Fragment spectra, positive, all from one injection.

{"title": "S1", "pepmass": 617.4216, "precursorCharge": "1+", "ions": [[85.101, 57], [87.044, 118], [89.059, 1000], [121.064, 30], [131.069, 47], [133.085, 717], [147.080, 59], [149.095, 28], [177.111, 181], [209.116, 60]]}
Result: Likely Nonoxynol-9, CCCCCCCCCc1ccc(OCCOCCOCCOCCOCCOCCOCCOCCOCCO)cc1 (C33H60O10, [M+H]+). Likely class: Phenol ethers. Retention 10.1 min.
Peak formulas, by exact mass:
85.101 C6H13+ (*CCCCCC)
87.044 C4H7O2+
89.059 C4H9O2+ (*CCOCCO)
131.069 C6H11O3+
133.085 C6H13O3+ (*CCOCCOCCO)
147.080 C10H11O+
177.111 C8H17O4+ (*CCOCCOCCOCCO)
209.116 C12H17O3+
Possible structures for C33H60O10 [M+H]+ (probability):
71% Nonoxynol-9, CCCCCCCCCc1ccc(OCCOCCOCCOCCOCCOCCOCCOCCOCCO)cc1
4% CCC(C)CC(C)(CC)c1ccc(OCCOCCOCCOCCOCCOCCOCCOCCOCCO)cc1
25% other

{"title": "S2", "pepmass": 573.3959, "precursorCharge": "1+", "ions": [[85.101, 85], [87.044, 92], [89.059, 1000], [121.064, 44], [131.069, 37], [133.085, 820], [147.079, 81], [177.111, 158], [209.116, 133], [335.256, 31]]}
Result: [M+H]+ of C31H56O9; a weak lead is CCCCCCCCCc1ccc(OCCOCCOCCOCCOCCOCCOCCOCCO)cc1 or something close to it. Likely class: Phenol ethers. Retention 10.1 min.
Peak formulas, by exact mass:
85.101 C6H13+
87.044 C4H7O2+
121.064 C8H9O+
147.079 C10H11O+
209.116 C12H17O3+
Possible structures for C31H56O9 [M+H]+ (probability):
25% CCCCCCCCCc1ccc(OCCOCCOCCOCCOCCOCCOCCOCCO)cc1
6% CCCCCCC(C)(C)c1ccc(OCCOCCOCCOCCOCCOCCOCCOCCO)cc1
3% CCC(C)CCC(CC)c1ccc(OCCOCCOCCOCCOCCOCCOCCOCCO)cc1
66% other

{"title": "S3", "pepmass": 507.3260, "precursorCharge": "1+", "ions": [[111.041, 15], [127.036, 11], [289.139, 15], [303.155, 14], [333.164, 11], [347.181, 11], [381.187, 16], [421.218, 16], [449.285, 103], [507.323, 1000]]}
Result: Ion formula probably C27H48NaO7+. Retention 10.3 min.
Peak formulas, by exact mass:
111.041 C4H8NaO2+
127.036 C4H8NaO3+
289.139 C15H22NaO4+
303.155 C16H24NaO4+
333.164 C17H26NaO5+
347.181 C18H28NaO5+
381.187 C18H30NaO7+
421.218 C21H34NaO7+
449.285 C24H42NaO6+
507.323 precursor

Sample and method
Source given for the study: environmental samples
Instrument: Q Exactive
Study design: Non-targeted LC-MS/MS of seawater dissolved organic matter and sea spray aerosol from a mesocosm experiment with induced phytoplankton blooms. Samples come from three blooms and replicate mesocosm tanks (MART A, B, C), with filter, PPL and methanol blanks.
Setting: BEAST 2018 mesocosm experiment
Bloom: 3
Material: sea spray aerosol
Project: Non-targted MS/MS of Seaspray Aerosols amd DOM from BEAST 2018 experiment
